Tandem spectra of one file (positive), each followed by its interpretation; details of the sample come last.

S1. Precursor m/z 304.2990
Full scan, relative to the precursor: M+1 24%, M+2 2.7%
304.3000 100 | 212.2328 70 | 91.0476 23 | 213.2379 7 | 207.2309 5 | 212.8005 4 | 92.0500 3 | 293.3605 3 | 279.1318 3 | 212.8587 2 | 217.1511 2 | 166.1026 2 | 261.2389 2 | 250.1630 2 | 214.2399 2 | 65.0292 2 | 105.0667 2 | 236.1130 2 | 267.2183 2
Ion formula C21H38N+; adduct and structure open. A better scan would help confirm this. Retention time: 8.0 min. Energy setting: 15.

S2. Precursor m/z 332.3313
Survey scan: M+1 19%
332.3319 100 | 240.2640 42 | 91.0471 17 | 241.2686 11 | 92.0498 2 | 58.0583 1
Ion formula C23H42N+; adduct and structure open. A better scan would help confirm this. Retention time: 8.0 min. Energy setting: 15.

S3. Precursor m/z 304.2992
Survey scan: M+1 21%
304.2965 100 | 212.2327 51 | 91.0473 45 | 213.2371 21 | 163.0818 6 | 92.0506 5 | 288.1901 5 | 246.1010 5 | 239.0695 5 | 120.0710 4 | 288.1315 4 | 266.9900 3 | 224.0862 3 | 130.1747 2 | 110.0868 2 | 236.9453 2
Ion formula C21H38N+; adduct and structure open. A better scan would help confirm this. Some main peaks are unassigned, so the spectrum may be mixed. Retention time: 8.1 min. Energy setting: 15.

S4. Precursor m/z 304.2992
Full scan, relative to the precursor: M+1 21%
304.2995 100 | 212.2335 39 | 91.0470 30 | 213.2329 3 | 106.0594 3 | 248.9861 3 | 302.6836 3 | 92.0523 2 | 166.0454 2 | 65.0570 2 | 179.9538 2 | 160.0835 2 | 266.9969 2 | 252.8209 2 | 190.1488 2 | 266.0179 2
Ion formula C21H38N+; adduct and structure open. A better scan would help confirm this. Retention time: 8.1 min. Energy setting: 15.

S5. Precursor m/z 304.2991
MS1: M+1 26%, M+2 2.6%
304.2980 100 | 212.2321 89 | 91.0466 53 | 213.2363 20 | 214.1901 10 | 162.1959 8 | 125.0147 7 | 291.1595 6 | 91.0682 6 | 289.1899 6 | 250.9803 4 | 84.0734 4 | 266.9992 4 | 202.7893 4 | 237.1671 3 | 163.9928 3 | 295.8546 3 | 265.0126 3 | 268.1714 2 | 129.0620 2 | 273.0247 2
Ion formula C21H38N+; adduct and structure open. A better scan would help confirm this. Some main peaks are unassigned, so the spectrum may be mixed. Retention time: 8.1 min. Energy setting: 15.

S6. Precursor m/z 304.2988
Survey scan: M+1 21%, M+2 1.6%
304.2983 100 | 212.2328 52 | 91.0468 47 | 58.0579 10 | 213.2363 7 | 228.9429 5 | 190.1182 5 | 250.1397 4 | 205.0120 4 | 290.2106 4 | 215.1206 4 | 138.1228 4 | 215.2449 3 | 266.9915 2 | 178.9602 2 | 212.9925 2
Ion formula C21H38N+; adduct and structure open. A better scan would help confirm this. Some main peaks are unassigned, so the spectrum may be mixed. Retention time: 8.1 min. Energy setting: 15.

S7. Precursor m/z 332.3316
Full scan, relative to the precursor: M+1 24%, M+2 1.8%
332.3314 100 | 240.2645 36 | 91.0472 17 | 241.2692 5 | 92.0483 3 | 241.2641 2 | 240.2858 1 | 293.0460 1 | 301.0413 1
Ion formula C23H42N+; adduct and structure open. A better scan would help confirm this. Retention time: 8.1 min. Energy setting: 15.

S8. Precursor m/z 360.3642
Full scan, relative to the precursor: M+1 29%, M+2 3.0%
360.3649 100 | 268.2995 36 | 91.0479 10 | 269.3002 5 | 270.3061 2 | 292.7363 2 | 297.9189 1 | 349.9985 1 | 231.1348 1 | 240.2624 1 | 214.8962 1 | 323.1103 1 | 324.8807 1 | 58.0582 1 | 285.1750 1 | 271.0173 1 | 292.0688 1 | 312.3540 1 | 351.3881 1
Likely Cetalkonium, CCCCCCCCCCCCCCCC[N+](C)(C)Cc1ccccc1 or a close isomer (C25H46N, [M]+). Likely class: Benzene and substituted derivatives. A better scan would help confirm this. (p = 0.87). Retention time: 8.1 min. Energy setting: 15.
Peaks:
  360.3649: C25H46N+ precursor
  268.2995: C18H38N+ loss of C7H8
Ranked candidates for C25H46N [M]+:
  0.87 Cetalkonium, CCCCCCCCCCCCCCCC[N+](C)(C)Cc1ccccc1
  0.13 something else

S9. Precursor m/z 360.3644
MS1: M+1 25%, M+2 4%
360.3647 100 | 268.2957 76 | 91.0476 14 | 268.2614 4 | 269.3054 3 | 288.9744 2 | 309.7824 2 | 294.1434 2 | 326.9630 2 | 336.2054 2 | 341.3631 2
Tentatively Cetalkonium, CCCCCCCCCCCCCCCC[N+](C)(C)Cc1ccccc1 or a related isomer (C25H46N, [M]+). (p = 0.65). Retention time: 8.1 min. Energy setting: 15.
Peaks:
  360.3647: C25H46N+ precursor
  268.2957: C18H38N+ loss of C7H8
Ranked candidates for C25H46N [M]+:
  0.65 Cetalkonium, CCCCCCCCCCCCCCCC[N+](C)(C)Cc1ccccc1
  0.35 something else

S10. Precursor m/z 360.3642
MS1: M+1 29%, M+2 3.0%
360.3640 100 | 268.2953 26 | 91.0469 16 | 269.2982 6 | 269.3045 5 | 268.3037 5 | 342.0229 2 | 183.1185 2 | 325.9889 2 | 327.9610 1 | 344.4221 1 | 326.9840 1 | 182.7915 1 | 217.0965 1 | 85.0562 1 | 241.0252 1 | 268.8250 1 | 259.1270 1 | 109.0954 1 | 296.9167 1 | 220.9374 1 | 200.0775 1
Ion formula C25H46N+; adduct and structure open. A better scan would help confirm this. Retention time: 8.1 min. Energy setting: 15.

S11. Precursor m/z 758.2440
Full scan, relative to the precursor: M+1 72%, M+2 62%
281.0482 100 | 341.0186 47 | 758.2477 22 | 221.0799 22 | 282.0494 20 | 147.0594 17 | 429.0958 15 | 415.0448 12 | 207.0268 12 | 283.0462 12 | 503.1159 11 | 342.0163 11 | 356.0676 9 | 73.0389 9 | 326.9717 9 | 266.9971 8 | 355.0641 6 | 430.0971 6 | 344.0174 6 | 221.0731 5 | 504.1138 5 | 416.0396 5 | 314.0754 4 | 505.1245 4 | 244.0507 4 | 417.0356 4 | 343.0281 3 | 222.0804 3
Likely siloxane background ion. A better scan would help confirm this. (p = 0.93). Retention time: 8.1 min. Energy setting: 15.

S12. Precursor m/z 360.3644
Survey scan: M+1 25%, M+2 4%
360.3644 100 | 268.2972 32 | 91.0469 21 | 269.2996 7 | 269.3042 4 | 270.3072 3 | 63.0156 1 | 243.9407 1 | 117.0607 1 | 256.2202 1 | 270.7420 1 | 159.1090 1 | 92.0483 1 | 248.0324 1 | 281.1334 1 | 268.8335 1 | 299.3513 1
Tentatively Cetalkonium, CCCCCCCCCCCCCCCC[N+](C)(C)Cc1ccccc1 or a related isomer (C25H46N, [M]+). (p = 0.65). Retention time: 8.1 min. Energy setting: 15.
Peaks:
  360.3644: C25H46N+ precursor
  268.2972: C18H38N+ loss of C7H8
Ranked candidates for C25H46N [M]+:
  0.65 Cetalkonium, CCCCCCCCCCCCCCCC[N+](C)(C)Cc1ccccc1
  0.35 something else

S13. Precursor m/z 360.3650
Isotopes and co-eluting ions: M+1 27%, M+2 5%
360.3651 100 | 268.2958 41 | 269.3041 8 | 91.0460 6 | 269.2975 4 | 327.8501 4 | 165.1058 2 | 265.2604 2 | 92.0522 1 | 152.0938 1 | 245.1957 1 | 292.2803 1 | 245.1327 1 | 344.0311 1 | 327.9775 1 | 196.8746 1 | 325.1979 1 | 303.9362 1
Likely Cetalkonium, CCCCCCCCCCCCCCCC[N+](C)(C)Cc1ccccc1 or a close isomer (C25H46N, [M]+). A better scan would help confirm this. (p = 0.77). Retention time: 8.1 min. Energy setting: 15.
Peaks:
  360.3651: C25H46N+ precursor
  268.2958: C18H38N+ loss of C7H8
Ranked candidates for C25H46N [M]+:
  0.77 Cetalkonium, CCCCCCCCCCCCCCCC[N+](C)(C)Cc1ccccc1
  0.23 something else

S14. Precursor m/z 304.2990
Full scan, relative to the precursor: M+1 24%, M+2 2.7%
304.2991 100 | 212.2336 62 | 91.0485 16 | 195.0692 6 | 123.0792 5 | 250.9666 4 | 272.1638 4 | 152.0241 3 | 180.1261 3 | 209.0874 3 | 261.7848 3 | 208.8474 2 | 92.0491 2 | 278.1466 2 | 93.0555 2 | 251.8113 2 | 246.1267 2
Best ion formula, uncertain: C21H38N+. Retention time: 8.0 min. Energy setting: 15.

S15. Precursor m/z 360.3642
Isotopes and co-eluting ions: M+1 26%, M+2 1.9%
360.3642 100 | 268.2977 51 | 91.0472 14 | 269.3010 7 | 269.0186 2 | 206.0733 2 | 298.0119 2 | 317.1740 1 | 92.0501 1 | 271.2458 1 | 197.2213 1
Tentatively Cetalkonium, CCCCCCCCCCCCCCCC[N+](C)(C)Cc1ccccc1 or a related isomer (C25H46N, [M]+). (p = 0.66). Retention time: 8.0 min. Energy setting: 15.
Peaks:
  360.3642: C25H46N+ precursor
  268.2977: C18H38N+ loss of C7H8
Ranked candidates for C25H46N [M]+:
  0.66 Cetalkonium, CCCCCCCCCCCCCCCC[N+](C)(C)Cc1ccccc1
  0.34 something else

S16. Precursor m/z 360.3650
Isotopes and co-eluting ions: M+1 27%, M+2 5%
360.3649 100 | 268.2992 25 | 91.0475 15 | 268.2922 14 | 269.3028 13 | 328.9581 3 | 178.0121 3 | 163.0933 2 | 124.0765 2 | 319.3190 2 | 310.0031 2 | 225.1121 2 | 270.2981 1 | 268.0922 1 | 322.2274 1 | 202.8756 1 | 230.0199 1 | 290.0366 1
Best ion formula, uncertain: C25H46N+. A better scan would help confirm this. Retention time: 8.1 min. Energy setting: 15.

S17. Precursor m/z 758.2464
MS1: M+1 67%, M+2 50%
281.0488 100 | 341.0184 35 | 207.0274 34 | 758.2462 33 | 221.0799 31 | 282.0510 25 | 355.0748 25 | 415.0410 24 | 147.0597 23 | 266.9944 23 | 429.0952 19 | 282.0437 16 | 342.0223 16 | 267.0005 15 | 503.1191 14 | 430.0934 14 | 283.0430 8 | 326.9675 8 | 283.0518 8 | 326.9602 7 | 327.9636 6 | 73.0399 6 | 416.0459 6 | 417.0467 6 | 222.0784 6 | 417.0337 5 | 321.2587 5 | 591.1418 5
Likely siloxane background ion. (p = 0.95). Retention time: 8.0 min. Energy setting: 15.

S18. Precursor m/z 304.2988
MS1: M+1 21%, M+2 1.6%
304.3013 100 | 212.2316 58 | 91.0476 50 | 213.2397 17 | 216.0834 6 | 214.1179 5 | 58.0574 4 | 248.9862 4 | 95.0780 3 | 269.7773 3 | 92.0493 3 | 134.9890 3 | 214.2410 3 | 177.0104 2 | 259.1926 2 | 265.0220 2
Ion formula C21H38N+; adduct and structure open. A better scan would help confirm this. Retention time: 8.1 min. Energy setting: 15.

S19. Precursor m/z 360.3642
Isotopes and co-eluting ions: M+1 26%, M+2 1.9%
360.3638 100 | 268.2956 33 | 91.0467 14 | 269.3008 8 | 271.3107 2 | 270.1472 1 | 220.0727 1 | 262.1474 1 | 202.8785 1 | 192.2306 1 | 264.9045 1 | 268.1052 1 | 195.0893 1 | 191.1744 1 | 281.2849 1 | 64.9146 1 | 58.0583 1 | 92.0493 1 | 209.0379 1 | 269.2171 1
Likely Cetalkonium, CCCCCCCCCCCCCCCC[N+](C)(C)Cc1ccccc1 or a close isomer (C25H46N, [M]+). A better scan would help confirm this. (p = 0.77). Retention time: 8.0 min. Energy setting: 15.
Peaks:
  360.3638: C25H46N+ precursor
  268.2956: C18H38N+ loss of C7H8
Ranked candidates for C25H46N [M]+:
  0.77 Cetalkonium, CCCCCCCCCCCCCCCC[N+](C)(C)Cc1ccccc1
  0.23 something else

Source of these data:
Instrument: Waters SYNAPT G2-S
